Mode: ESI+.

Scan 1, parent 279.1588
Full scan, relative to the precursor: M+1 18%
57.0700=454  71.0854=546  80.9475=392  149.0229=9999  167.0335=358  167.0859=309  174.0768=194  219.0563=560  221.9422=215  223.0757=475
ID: [M+H]+ of C16H22O4; best candidate, uncertain: MEHP, CCCCC(CC)COC(=O)c1ccccc1C(=O)O. Class: Benzene and substituted derivatives. tR 3.7 min. Energy setting: 30.
Ranked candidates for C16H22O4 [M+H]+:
  MEHP, CCCCC(CC)COC(=O)c1ccccc1C(=O)O: 0.65
  Octyl hydrogen phthalate, CCCCCCCCOC(=O)c1ccccc1C(=O)O: 0.04
  other: 0.31
Peak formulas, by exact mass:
  149.0229 C8H5O3+
  71.0854 C5H11+
  57.0700 C4H9+

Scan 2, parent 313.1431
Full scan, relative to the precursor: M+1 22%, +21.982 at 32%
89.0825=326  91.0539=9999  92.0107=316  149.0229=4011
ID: Likely Benzyl butyl phthalate, CCCCOC(=O)c1ccccc1C(=O)OCc1ccccc1 or a close isomer (C19H20O4, [M+H]+). Class: Benzene and substituted derivatives. tR 3.8 min. Energy setting: 30.
Ranked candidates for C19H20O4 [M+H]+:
  Benzyl butyl phthalate, CCCCOC(=O)c1ccccc1C(=O)OCc1ccccc1: 0.90
  other: 0.10
Peak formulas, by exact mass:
  149.0229 C8H5O3+
  91.0539 C7H7+

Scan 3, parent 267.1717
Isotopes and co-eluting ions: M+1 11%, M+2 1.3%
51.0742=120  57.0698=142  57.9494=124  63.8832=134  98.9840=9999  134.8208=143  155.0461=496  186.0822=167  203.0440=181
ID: [M+H]+ of C12H27O4P, probably Tributyl phosphate, CCCCOP(=O)(OCCCC)OCCCC. tR 3.8 min. Energy setting: 30.
Ranked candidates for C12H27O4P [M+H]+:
  Tributyl phosphate, CCCCOP(=O)(OCCCC)OCCCC: 0.80
  Triisobutyl phosphate, CC(C)COP(=O)(OCC(C)C)OCC(C)C: 0.04
  other: 0.16
Peak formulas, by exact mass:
  155.0461 C4H12O4P+
  98.9840 H4O4P+

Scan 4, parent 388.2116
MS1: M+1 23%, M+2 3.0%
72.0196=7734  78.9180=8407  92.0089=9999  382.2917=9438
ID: Ion formula probably C22H30NO5+. Much of the strong signal is not assigned to this ion. tR 3.8 min. Energy setting: 30.

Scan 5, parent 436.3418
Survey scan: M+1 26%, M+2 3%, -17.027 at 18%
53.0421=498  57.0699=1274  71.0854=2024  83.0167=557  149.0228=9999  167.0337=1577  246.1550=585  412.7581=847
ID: C26H46NO4+; most likely C26H42O4 as [M+NH4]+. No structure assigned. tR 3.8 min. Energy setting: 30.
Ranked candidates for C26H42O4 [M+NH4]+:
  Dinonyl phthalate, CCCCCCCCCOC(=O)c1ccccc1C(=O)OCCCCCCCCC: 0.11
  Octyl decyl phthalate, CCCCCCCCCCOC(=O)c1ccccc1C(=O)OCCCCCCCC: 0.05
  1-O-heptyl 2-O-undecyl benzene-1,2-dicarboxylate, CCCCCCCCCCCOC(=O)c1ccccc1C(=O)OCCCCCCC: 0.04
  bis(2-ethylheptyl) benzene-1,2-dicarboxylate, CCCCCC(CC)COC(=O)c1ccccc1C(=O)OCC(CC)CCCCC: 0.03
  other: 0.77
Peak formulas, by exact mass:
  167.0337 C8H7O4+
  149.0228 C8H5O3+
  71.0854 C5H11+
  57.0699 C4H9+

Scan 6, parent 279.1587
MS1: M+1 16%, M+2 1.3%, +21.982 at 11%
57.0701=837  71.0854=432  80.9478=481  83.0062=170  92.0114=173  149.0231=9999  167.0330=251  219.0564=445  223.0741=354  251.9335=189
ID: Likely Dibutyl phthalate, CCCCOC(=O)c1ccccc1C(=O)OCCCC or a close isomer (C16H22O4, [M+H]+). tR 3.8 min. Energy setting: 30.
Ranked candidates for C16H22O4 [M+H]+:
  Dibutyl phthalate, CCCCOC(=O)c1ccccc1C(=O)OCCCC: 0.80
  Diisobutyl phthalate, CC(C)COC(=O)c1ccccc1C(=O)OCC(C)C: 0.06
  other: 0.14
Peak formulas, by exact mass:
  149.0231 C8H5O3+
  71.0854 C5H11+
  57.0701 C4H9+

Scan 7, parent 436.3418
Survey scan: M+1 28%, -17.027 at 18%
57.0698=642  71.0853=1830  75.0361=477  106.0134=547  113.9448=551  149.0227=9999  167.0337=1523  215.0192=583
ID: C26H46NO4+; most likely C26H42O4 as [M+NH4]+. No structure assigned. tR 3.9 min. Energy setting: 30.
Ranked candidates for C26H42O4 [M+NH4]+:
  Dinonyl phthalate, CCCCCCCCCOC(=O)c1ccccc1C(=O)OCCCCCCCCC: 0.11
  Octyl decyl phthalate, CCCCCCCCCCOC(=O)c1ccccc1C(=O)OCCCCCCCC: 0.05
  1-O-heptyl 2-O-undecyl benzene-1,2-dicarboxylate, CCCCCCCCCCCOC(=O)c1ccccc1C(=O)OCCCCCCC: 0.04
  bis(2-ethylheptyl) benzene-1,2-dicarboxylate, CCCCCC(CC)COC(=O)c1ccccc1C(=O)OCC(CC)CCCCC: 0.03
  other: 0.77
Peak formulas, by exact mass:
  167.0337 C8H7O4+
  149.0227 C8H5O3+
  71.0853 C5H11+
  57.0698 C4H9+

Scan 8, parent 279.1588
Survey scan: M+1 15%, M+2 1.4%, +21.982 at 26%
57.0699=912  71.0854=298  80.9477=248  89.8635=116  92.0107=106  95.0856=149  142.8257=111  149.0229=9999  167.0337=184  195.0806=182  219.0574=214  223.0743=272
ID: [M+H]+ of C16H22O4; best candidate, uncertain: MEHP, CCCCC(CC)COC(=O)c1ccccc1C(=O)O. tR 3.9 min. Energy setting: 30.
Ranked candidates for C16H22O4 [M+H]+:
  MEHP, CCCCC(CC)COC(=O)c1ccccc1C(=O)O: 0.65
  Octyl hydrogen phthalate, CCCCCCCCOC(=O)c1ccccc1C(=O)O: 0.04
  other: 0.31
Peak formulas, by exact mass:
  149.0229 C8H5O3+
  57.0699 C4H9+

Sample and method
Source: Mus musculus
Acquired on: Thermo Q Exactive Orbitrap
Dose: 100 uM
Material: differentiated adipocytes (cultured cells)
Strain: 3T3-L1
Treatment: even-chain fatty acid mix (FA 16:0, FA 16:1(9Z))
Time: 96 h
Genotype: wild type
Title: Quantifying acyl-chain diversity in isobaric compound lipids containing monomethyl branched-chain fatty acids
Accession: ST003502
